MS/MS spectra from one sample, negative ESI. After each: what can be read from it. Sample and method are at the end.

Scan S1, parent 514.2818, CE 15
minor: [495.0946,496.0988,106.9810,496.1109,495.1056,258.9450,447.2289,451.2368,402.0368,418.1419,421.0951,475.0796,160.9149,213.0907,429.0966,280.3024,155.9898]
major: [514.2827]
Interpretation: Ion formula probably C26H44NO7S-. RT 689 s.

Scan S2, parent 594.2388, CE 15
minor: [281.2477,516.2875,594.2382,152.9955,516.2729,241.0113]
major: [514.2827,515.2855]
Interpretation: Ion formula probably C26H44NO10S2-. Class: Steroids and steroid derivatives. RT 691 s.
Annotated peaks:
281.2477 = C18H33O2-
514.2827 = C26H44NO7S-
594.2382 = C26H44NO10S2- (precursor)
Structure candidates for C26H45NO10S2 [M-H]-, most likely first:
3-Sulfocholyltaurine, CC(CCC(=O)NCCS(=O)(=O)O)C1CCC2C3C(O)CC4CC(OS(=O)(=O)O)CCC4(C)C3CC(O)C12C, p=9%
CC(CCC(=O)NCCS(=O)(=O)O)C1CCC2C3C(OS(=O)(=O)O)C(O)C4CC(O)CCC4(C)C3CCC12C, p=5%
CC(CCC(=O)NCCS(=O)(=O)O)C1CCC2C3C(OS(=O)(=O)O)CC4CC(O)CCC4(C)C3CC(O)C12C, p=3%
none of these, p=83%

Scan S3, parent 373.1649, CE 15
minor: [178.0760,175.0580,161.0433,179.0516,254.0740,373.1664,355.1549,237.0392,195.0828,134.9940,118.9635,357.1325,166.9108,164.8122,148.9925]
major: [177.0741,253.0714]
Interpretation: Mass differences fit H2O to 355.1549. RT 692 s.

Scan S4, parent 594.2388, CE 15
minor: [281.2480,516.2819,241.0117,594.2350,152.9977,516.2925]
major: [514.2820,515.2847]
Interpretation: Ion formula probably C26H44NO10S2-. Class: Steroids and steroid derivatives. RT 692 s.
Annotated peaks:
281.2480 = C18H33O2-
514.2820 = C26H44NO7S-
516.2819 = C25H42NO10-
594.2350 = C26H44NO10S2- (precursor)
Structure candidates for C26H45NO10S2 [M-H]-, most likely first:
3-Sulfocholyltaurine, CC(CCC(=O)NCCS(=O)(=O)O)C1CCC2C3C(O)CC4CC(OS(=O)(=O)O)CCC4(C)C3CC(O)C12C, p=9%
CC(CCC(=O)NCCS(=O)(=O)O)C1CCC2C3C(OS(=O)(=O)O)C(O)C4CC(O)CCC4(C)C3CCC12C, p=5%
CC(CCC(=O)NCCS(=O)(=O)O)C1CCC2C3C(OS(=O)(=O)O)CC4CC(O)CCC4(C)C3CC(O)C12C, p=3%
none of these, p=83%

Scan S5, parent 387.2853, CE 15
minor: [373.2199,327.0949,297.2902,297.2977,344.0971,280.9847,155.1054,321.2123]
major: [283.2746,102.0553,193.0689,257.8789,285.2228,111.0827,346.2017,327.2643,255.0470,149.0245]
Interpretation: Mass differences fit C2H4O2 to 327.2643. RT 694 s.

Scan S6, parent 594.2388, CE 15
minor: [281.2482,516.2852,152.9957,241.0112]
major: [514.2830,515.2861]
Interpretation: Ion formula probably C26H44NO10S2-. Class: Steroids and steroid derivatives. RT 697 s.
Annotated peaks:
281.2482 = C18H33O2-
514.2830 = C26H44NO7S-
Structure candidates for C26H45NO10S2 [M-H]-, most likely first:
3-Sulfocholyltaurine, CC(CCC(=O)NCCS(=O)(=O)O)C1CCC2C3C(O)CC4CC(OS(=O)(=O)O)CCC4(C)C3CC(O)C12C, p=9%
CC(CCC(=O)NCCS(=O)(=O)O)C1CCC2C3C(OS(=O)(=O)O)C(O)C4CC(O)CCC4(C)C3CCC12C, p=5%
CC(CCC(=O)NCCS(=O)(=O)O)C1CCC2C3C(OS(=O)(=O)O)CC4CC(O)CCC4(C)C3CC(O)C12C, p=3%
none of these, p=83%

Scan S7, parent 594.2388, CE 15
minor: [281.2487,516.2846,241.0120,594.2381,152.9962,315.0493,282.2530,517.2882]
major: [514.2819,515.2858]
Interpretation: Ion formula probably C26H44NO10S2-. Class: Steroids and steroid derivatives. RT 698 s.
Annotated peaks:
281.2487 = C18H33O2-
514.2819 = C26H44NO7S-
594.2381 = C26H44NO10S2- (precursor)
Structure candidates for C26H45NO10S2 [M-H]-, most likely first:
3-Sulfocholyltaurine, CC(CCC(=O)NCCS(=O)(=O)O)C1CCC2C3C(O)CC4CC(OS(=O)(=O)O)CCC4(C)C3CC(O)C12C, p=9%
CC(CCC(=O)NCCS(=O)(=O)O)C1CCC2C3C(OS(=O)(=O)O)C(O)C4CC(O)CCC4(C)C3CCC12C, p=5%
CC(CCC(=O)NCCS(=O)(=O)O)C1CCC2C3C(OS(=O)(=O)O)CC4CC(O)CCC4(C)C3CC(O)C12C, p=3%
none of these, p=83%

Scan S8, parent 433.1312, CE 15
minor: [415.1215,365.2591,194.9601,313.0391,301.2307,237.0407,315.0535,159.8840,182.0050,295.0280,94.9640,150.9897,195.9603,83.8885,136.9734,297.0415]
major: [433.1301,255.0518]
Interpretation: Mass differences fit H2O to 415.1215. RT 699 s.

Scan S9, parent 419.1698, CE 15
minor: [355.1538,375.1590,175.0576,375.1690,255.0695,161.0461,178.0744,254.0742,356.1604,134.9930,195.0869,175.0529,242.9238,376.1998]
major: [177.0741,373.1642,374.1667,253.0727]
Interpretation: Ion formula probably C23H31O3S2-. RT 700 s.
Annotated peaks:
161.0461 = C7H13S2-
175.0576 = C11H11S-
177.0741 = C11H13S-
253.0727 = C13H17OS2-
355.1538 = C22H27S2-
373.1642 = C22H29OS2-

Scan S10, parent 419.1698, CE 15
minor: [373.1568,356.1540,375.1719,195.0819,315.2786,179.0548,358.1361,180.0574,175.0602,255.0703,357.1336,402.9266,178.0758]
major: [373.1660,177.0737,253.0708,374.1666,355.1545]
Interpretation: Ion formula probably C23H31O3S2-. RT 700 s.
Annotated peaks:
177.0737 = C11H13S-
195.0819 = C14H11O-
355.1545 = C22H27S2-
357.1336 = C21H25OS2-
373.1660 = C22H29OS2-

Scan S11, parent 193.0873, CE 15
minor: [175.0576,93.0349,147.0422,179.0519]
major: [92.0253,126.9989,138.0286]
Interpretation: Unassigned. RT 702 s.

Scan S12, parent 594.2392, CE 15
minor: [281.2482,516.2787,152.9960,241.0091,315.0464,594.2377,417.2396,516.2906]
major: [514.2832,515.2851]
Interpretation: Ion formula probably C26H44NO10S2-. Class: Steroids and steroid derivatives. RT 705 s.
Annotated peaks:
281.2482 = C18H33O2-
514.2832 = C26H44NO7S-
516.2787 = C25H42NO10-
594.2377 = C26H44NO10S2- (precursor)
Structure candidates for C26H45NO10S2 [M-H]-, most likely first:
3-Sulfocholyltaurine, CC(CCC(=O)NCCS(=O)(=O)O)C1CCC2C3C(O)CC4CC(OS(=O)(=O)O)CCC4(C)C3CC(O)C12C, p=9%
CC(CCC(=O)NCCS(=O)(=O)O)C1CCC2C3C(OS(=O)(=O)O)C(O)C4CC(O)CCC4(C)C3CCC12C, p=5%
CC(CCC(=O)NCCS(=O)(=O)O)C1CCC2C3C(OS(=O)(=O)O)CC4CC(O)CCC4(C)C3CC(O)C12C, p=3%
none of these, p=83%

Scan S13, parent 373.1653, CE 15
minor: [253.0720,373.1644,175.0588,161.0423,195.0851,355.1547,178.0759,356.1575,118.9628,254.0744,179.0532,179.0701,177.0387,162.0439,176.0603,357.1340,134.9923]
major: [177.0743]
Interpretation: Unknown. RT 705 s.

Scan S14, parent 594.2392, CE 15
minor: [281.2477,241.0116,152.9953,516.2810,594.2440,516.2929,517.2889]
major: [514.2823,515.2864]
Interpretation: Ion formula probably C26H44NO10S2-. Class: Steroids and steroid derivatives. RT 706 s.
Annotated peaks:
281.2477 = C18H33O2-
514.2823 = C26H44NO7S-
516.2810 = C25H42NO10-
594.2440 = C26H44NO10S2- (precursor)
Structure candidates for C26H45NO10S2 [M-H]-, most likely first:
3-Sulfocholyltaurine, CC(CCC(=O)NCCS(=O)(=O)O)C1CCC2C3C(O)CC4CC(OS(=O)(=O)O)CCC4(C)C3CC(O)C12C, p=9%
CC(CCC(=O)NCCS(=O)(=O)O)C1CCC2C3C(OS(=O)(=O)O)C(O)C4CC(O)CCC4(C)C3CCC12C, p=5%
CC(CCC(=O)NCCS(=O)(=O)O)C1CCC2C3C(OS(=O)(=O)O)CC4CC(O)CCC4(C)C3CC(O)C12C, p=3%
none of these, p=83%

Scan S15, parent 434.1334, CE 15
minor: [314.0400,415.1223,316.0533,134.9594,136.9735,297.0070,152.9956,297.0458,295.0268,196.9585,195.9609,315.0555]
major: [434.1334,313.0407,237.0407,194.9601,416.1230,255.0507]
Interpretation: Mass differences fit H2O to 416.1230. RT 707 s.

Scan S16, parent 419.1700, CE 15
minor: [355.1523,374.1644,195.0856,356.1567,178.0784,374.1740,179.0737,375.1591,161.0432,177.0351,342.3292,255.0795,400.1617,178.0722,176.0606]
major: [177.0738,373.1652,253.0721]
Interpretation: Ion formula probably C23H31O3S2-. RT 709 s.
Annotated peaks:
161.0432 = C10H9S-
177.0738 = C11H13S-
179.0737 = C7H15O3S-
195.0856 = C11H15OS-
253.0721 = C13H17OS2-
373.1652 = C22H29OS2-
374.1740 = C22H30OS2-•

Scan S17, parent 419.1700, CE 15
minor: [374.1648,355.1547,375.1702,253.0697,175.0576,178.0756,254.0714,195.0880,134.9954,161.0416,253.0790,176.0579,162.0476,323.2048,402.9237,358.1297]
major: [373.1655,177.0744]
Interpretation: Ion formula probably C23H31O3S2-. RT 709 s.
Annotated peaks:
175.0576 = C11H11S-
177.0744 = C11H13S-
195.0880 = C8H19OS2-
253.0697 = C16H13OS-
355.1547 = C22H27S2-
373.1655 = C22H29OS2-

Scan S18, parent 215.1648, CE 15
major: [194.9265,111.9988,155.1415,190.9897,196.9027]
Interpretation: Ion formula probably C12H23O3-. Much of the strong signal is not assigned to this ion. RT 710 s.

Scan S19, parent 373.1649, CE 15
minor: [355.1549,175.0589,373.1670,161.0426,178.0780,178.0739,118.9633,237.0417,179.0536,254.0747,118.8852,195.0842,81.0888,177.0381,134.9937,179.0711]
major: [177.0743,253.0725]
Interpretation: Mass differences fit H2O to 355.1549. RT 710 s.

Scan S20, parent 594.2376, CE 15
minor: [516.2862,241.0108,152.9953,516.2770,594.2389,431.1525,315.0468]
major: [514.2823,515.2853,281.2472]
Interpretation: Ion formula probably C26H44NO10S2-. Class: Steroids and steroid derivatives. RT 711 s.
Annotated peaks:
281.2472 = C18H33O2-
514.2823 = C26H44NO7S-
594.2389 = C26H44NO10S2- (precursor)
Structure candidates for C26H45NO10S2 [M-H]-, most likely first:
3-Sulfocholyltaurine, CC(CCC(=O)NCCS(=O)(=O)O)C1CCC2C3C(O)CC4CC(OS(=O)(=O)O)CCC4(C)C3CC(O)C12C, p=9%
CC(CCC(=O)NCCS(=O)(=O)O)C1CCC2C3C(OS(=O)(=O)O)C(O)C4CC(O)CCC4(C)C3CCC12C, p=5%
CC(CCC(=O)NCCS(=O)(=O)O)C1CCC2C3C(OS(=O)(=O)O)CC4CC(O)CCC4(C)C3CC(O)C12C, p=3%
none of these, p=83%

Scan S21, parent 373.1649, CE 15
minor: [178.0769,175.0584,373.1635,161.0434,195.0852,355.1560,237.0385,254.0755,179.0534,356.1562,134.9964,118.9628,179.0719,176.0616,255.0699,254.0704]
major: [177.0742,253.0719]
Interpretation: No confident match or formula. RT 711 s.

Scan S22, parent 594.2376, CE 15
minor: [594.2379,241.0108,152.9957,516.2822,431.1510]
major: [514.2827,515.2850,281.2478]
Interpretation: Ion formula probably C26H44NO10S2-. Class: Steroids and steroid derivatives. RT 712 s.
Annotated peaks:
281.2478 = C18H33O2-
514.2827 = C26H44NO7S-
516.2822 = C25H42NO10-
594.2379 = C26H44NO10S2- (precursor)
Structure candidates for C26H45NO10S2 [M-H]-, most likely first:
3-Sulfocholyltaurine, CC(CCC(=O)NCCS(=O)(=O)O)C1CCC2C3C(O)CC4CC(OS(=O)(=O)O)CCC4(C)C3CC(O)C12C, p=9%
CC(CCC(=O)NCCS(=O)(=O)O)C1CCC2C3C(OS(=O)(=O)O)C(O)C4CC(O)CCC4(C)C3CCC12C, p=5%
CC(CCC(=O)NCCS(=O)(=O)O)C1CCC2C3C(OS(=O)(=O)O)CC4CC(O)CCC4(C)C3CC(O)C12C, p=3%
none of these, p=83%

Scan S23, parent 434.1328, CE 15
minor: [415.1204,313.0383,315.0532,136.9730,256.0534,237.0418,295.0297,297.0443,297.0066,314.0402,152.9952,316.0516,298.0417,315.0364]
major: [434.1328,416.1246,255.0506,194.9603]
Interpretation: Mass differences fit H2O to 416.1246. RT 713 s.

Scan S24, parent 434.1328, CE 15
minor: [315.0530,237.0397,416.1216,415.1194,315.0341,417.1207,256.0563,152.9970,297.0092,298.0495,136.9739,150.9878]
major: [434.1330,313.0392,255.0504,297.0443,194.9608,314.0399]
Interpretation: No annotation. RT 714 s.

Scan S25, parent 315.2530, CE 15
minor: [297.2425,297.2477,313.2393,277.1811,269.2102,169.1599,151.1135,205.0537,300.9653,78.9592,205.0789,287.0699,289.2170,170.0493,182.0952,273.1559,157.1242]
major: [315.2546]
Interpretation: C18H35O4-; most likely C18H36O4 as [M-H]-. No structure assigned. RT 714 s.

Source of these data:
MS platform: Waters SYNAPT G2-S
